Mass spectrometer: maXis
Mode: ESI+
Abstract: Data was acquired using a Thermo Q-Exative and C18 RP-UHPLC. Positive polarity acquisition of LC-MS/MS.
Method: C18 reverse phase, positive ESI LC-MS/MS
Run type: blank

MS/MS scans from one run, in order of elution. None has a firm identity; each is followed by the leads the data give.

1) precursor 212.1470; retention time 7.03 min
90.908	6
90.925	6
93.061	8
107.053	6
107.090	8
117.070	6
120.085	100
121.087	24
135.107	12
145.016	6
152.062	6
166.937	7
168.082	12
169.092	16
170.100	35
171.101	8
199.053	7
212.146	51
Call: Candidate ion formulas, none certain: C12H22NS+ (30% of fragment height).

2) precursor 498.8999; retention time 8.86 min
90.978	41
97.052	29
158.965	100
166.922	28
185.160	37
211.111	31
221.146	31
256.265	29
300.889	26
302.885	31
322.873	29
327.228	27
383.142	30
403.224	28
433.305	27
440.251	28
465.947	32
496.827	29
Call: Precursor loses C6H8O6 to 322.873.

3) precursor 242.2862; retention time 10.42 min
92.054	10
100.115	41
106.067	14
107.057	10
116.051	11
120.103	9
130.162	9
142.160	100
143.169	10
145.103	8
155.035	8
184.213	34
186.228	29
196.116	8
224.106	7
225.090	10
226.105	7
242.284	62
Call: Ion formula probably C16H36N+. A better scan would help confirm this.
